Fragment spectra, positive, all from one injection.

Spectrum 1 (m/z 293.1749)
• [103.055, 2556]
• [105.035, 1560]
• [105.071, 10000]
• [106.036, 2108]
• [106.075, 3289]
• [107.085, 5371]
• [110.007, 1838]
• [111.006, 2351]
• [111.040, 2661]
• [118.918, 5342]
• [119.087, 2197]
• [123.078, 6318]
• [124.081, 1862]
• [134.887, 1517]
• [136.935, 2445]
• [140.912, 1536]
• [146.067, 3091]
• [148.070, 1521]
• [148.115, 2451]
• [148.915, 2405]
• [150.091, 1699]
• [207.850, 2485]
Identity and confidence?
Ion formula probably C17H25O4+. Much of the strong signal is not assigned to this ion. Observed at 1599 s.

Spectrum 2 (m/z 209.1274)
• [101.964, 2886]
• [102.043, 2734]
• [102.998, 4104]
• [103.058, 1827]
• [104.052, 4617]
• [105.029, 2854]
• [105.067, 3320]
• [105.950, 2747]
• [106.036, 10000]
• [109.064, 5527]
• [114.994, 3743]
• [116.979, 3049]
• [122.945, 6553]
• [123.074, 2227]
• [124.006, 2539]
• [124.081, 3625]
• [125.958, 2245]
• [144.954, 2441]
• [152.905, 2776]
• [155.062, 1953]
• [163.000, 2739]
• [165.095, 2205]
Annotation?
Formula: undetermined. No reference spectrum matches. Observed at 1611 s.

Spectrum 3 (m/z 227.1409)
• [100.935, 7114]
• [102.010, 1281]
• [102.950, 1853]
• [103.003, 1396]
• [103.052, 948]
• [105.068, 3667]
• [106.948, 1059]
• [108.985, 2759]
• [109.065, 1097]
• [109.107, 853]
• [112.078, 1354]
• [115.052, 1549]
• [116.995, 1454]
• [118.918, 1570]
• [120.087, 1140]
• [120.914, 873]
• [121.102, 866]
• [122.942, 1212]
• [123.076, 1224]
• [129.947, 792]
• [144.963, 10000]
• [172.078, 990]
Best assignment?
Fragments with one fitting formula: 109.065 C7H9O+. Formula: undetermined. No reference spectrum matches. Observed at 1614 s.

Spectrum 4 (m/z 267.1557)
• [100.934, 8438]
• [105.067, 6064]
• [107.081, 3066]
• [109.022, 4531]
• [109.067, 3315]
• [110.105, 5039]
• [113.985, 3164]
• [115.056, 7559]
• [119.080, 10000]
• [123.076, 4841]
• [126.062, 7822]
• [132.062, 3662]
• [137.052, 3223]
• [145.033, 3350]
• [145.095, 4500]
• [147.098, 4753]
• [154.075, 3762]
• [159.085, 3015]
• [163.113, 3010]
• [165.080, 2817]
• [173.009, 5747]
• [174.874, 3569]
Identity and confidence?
Fragments with one fitting formula: 107.081 C3H11N2O2+. Formula: undetermined. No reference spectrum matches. Observed at 1615 s.

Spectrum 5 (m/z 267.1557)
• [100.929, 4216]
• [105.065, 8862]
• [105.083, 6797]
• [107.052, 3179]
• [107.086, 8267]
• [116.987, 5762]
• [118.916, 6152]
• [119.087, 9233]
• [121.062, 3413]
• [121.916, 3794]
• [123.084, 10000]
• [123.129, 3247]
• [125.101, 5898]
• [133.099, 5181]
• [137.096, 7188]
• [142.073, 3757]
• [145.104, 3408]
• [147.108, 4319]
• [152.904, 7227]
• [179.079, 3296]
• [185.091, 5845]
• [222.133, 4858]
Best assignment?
Fragments with one fitting formula: 105.065 C3H9N2O2+. Formula: undetermined. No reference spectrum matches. Observed at 1627 s.

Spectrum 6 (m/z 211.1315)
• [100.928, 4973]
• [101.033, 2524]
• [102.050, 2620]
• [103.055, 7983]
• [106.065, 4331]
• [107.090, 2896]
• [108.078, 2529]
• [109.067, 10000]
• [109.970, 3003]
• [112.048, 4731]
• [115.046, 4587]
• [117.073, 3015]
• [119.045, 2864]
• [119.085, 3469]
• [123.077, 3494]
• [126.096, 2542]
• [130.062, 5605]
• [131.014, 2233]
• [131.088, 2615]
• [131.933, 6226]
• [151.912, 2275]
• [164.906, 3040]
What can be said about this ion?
Fragments with one fitting formula: 119.085 C9H11+. Formula: undetermined. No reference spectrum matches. Observed at 1634 s.

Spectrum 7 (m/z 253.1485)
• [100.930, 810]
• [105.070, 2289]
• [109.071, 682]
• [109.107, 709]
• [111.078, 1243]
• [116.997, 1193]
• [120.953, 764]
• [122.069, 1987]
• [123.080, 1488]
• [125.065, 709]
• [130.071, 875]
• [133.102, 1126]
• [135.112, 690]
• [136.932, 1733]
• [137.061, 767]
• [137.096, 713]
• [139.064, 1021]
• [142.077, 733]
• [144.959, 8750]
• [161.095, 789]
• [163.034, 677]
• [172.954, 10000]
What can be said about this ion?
Fragments with one fitting formula: 105.070 C8H9+. Formula: undetermined. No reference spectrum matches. Observed at 1638 s.

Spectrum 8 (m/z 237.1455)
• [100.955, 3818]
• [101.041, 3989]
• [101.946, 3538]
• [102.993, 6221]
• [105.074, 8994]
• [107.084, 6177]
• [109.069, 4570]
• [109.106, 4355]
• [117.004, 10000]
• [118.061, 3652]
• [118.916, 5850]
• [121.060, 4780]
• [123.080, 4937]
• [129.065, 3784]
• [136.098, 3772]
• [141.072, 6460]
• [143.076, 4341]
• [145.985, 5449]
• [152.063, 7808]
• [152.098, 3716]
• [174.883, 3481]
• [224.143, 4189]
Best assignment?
Formula: undetermined. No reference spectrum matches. Observed at 1660 s.

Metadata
Listed for the study as a whole: rat, mouse
Acquired on: 6530 QTOF/MS
Preparation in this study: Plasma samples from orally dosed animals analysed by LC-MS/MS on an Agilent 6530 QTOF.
Run details: material: plasma; time: 4 h
Dataset: sildenafil oral dosing in vivo data at rat, mouse
